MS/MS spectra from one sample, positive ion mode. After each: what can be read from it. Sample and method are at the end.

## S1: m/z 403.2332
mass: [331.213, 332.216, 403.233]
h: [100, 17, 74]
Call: Likely formula C18H36O8 ([M+Na]+, ion C18H36NaO8+). Elutes at 267 s.
Ranked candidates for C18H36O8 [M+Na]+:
CC(O)COC(C)COC(C)COC(C)COC(C)COCCC(=O)O: 30%
CCC(C)COCCOCCOCCOCCOCCOCCC(=O)O: 12%
CC(O)COC(C)COC(C)COC(C)COC(C)COC(C)C(=O)O (in silico): 3%
something else: 55%

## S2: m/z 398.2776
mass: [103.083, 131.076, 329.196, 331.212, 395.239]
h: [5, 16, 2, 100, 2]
annotation: [null, null, null, "C17H31O6+", null]
Call: Likely formula C18H36O8 ([M+NH4]+, ion C18H40NO8+). Another ion of the same compound would help confirm this. Elutes at 269 s.

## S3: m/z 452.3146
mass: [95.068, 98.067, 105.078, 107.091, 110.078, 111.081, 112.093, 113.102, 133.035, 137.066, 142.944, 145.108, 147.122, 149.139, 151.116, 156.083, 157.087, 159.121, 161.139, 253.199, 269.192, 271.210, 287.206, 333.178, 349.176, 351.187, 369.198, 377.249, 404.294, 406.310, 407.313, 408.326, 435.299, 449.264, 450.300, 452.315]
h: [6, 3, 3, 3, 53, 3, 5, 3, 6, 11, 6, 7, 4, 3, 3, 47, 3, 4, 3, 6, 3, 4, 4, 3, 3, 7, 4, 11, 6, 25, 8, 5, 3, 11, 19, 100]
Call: Ion formula C24H42N3O5+; adduct and structure open. This scan alone may not settle the call. Elutes at 272 s.

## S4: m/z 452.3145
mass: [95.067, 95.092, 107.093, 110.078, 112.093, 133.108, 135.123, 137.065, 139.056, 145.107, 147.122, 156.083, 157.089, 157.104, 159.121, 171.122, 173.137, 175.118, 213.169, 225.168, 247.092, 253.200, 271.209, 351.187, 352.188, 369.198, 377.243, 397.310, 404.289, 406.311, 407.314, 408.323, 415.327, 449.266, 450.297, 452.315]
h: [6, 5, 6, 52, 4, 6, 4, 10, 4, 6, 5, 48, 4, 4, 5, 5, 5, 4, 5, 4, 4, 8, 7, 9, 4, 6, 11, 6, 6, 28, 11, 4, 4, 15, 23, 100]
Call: Ion formula C24H42N3O5+; adduct and structure open. This scan alone may not settle the call. Elutes at 274 s.

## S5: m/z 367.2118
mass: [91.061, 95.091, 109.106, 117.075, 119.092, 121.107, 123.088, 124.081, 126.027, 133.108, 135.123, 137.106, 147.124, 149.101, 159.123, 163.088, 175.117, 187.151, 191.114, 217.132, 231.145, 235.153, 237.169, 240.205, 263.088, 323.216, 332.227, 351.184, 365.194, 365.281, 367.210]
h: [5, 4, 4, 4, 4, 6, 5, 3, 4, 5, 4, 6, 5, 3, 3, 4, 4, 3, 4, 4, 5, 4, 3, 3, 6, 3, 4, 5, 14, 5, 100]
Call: Tentative composition C18H32NaO6+. This spectrum alone may not be enough to confirm it. Elutes at 277 s.

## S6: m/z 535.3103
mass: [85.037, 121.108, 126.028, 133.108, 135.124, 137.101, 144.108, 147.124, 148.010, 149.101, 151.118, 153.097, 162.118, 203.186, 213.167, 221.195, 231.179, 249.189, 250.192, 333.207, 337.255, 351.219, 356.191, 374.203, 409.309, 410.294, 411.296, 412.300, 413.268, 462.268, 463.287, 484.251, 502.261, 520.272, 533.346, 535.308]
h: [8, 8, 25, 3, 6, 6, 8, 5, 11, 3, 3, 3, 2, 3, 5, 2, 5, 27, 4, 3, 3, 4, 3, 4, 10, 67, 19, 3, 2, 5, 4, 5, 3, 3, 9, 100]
annotation: [null, null, null, null, null, null, null, null, null, "C7H17OS+", null, null, null, null, "C13H25S+", null, "C13H27OS+", "C13H29O2S+", null, "C15H29N2O6+", null, "C20H31O5+", "C18H30NO4S+", "C18H32NO5S+", null, null, null, null, null, null, null, null, null, null, null, "C25H47N2O8S+ (precursor)"]
Call: Tentative composition C25H47N2O8S+. Elutes at 277 s.
Ranked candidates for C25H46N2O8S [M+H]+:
C[N+](C)(C)CC(CC(=O)[O-])OC(=O)CCCCCCCC=CCCCCCC(=O)NCCS(=O)(=O)O (in silico): 22%
something else: 78%

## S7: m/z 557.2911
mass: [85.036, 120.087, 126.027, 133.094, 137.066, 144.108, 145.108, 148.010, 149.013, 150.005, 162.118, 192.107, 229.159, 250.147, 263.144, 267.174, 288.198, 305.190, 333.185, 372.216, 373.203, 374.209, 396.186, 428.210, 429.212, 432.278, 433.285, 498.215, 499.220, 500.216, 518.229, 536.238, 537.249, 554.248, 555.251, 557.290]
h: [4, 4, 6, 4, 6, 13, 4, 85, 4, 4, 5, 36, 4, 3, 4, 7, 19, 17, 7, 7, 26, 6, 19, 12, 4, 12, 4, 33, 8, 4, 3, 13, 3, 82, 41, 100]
annotation: [null, null, null, null, null, null, null, null, null, "C3H4NO6+", null, "C8H18NO2S+", null, null, null, null, null, null, null, null, null, null, "C18H31NNaO5S+", null, null, null, null, "C22H37NNaO8S+", null, null, null, null, null, null, null, "C25H46N2NaO8S+ (precursor)"]
Call: Tentative composition C25H46N2NaO8S+. Another ion of the same compound would help confirm this. Elutes at 278 s.

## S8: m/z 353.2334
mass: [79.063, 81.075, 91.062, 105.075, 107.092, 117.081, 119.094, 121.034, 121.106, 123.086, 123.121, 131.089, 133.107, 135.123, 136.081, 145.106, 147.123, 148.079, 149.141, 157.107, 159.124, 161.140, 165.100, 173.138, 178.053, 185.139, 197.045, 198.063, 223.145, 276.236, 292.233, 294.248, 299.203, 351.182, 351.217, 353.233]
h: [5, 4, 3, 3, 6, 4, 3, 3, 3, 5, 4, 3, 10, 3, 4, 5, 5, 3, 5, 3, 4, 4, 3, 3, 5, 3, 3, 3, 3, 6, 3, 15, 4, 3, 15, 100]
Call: Tentative composition C20H33O5+. Elutes at 282 s.

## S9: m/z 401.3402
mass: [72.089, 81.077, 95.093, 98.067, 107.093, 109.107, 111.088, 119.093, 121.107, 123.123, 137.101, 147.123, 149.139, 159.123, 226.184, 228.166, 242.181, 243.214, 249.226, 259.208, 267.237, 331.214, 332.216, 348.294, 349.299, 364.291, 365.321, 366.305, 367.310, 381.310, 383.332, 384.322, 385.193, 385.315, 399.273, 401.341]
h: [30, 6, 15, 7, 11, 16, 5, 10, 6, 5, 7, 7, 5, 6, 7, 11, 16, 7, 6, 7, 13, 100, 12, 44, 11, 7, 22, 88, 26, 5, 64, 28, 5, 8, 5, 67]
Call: Likely formula C22H44N2O4 ([M+H]+, ion C22H45N2O4+). Elutes at 285 s.

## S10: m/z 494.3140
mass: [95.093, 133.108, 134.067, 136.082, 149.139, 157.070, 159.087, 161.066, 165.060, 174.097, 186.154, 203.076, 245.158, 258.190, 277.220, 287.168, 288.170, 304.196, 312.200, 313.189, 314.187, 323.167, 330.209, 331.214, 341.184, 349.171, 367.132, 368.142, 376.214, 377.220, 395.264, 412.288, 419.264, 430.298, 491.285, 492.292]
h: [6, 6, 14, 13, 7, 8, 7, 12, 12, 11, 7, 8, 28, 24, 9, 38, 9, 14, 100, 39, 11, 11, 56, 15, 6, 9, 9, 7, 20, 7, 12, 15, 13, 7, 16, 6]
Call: Tentative composition C27H44NO7+. This spectrum alone may not be enough to confirm it. Elutes at 285 s.

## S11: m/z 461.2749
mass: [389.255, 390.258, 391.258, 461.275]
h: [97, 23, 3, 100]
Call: Likely formula C21H42O9 ([M+Na]+, ion C21H42NaO9+). Elutes at 286 s.
Ranked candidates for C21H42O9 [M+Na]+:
CC(O)COC(C)COC(C)COC(C)COC(C)COC(C)COCCC(=O)O: 24%
CC(O)COC(C)COC(C)COC(C)COC(C)COC(C)COC(C)C(=O)O (in silico): 11%
something else: 65%

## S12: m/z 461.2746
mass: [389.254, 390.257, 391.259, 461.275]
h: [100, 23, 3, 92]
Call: Likely formula C21H42O9 ([M+Na]+, ion C21H42NaO9+). Elutes at 288 s.
Ranked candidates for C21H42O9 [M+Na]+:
CC(O)COC(C)COC(C)COC(C)COC(C)COC(C)COCCC(=O)O: 24%
CC(O)COC(C)COC(C)COC(C)COC(C)COC(C)COC(C)C(=O)O (in silico): 11%
something else: 65%

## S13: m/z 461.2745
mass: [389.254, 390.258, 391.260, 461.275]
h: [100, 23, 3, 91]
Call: Likely formula C21H42O9 ([M+Na]+, ion C21H42NaO9+). Elutes at 290 s.
Ranked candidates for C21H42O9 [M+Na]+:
CC(O)COC(C)COC(C)COC(C)COC(C)COC(C)COCCC(=O)O: 24%
CC(O)COC(C)COC(C)COC(C)COC(C)COC(C)COC(C)C(=O)O (in silico): 11%
something else: 65%

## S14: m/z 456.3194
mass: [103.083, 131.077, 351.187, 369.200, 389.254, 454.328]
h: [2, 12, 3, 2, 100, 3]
annotation: [null, null, null, null, "C20H37O7+", null]
Call: Likely formula C21H42O9 ([M+NH4]+, ion C21H46NO9+). This scan alone may not settle the call. Elutes at 290 s.

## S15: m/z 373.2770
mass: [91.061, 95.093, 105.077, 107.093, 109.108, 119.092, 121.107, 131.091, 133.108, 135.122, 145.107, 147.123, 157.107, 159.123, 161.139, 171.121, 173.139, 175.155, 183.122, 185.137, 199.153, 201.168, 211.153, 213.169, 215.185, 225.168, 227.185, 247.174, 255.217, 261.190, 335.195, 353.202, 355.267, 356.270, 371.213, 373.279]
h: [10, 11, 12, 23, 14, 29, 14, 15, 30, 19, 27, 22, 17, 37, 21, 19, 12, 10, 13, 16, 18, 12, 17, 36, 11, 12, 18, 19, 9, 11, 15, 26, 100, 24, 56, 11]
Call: Tentative composition C24H37O3+. Some main peaks are unassigned, so the spectrum may be mixed. Elutes at 291 s.

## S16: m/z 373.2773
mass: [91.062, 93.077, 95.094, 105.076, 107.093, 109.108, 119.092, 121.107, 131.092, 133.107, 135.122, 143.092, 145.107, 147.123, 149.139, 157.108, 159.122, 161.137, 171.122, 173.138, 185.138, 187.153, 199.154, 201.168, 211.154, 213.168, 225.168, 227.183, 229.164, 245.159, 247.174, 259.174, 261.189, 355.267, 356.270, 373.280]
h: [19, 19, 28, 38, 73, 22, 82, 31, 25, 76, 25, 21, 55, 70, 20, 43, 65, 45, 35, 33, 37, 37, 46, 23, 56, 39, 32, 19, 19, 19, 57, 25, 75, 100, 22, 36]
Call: Likely formula C24H36O3 ([M+H]+, ion C24H37O3+). Some main peaks are unassigned, so the spectrum may be mixed. Elutes at 295 s.

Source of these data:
Species: Mus musculus
MS platform: impact
Run details: material: feces; latitude and longitude as deposited: 32.84 N, 117.26 W; treatment: uninfected control; method: LC-MS C18 positive ESI, maXis Impact; extract: 50% methanol; infection phase: post; health: healthy; time: day 10 post-infection
Keywords: Chagas, fecal, Trypanosoma cruzi
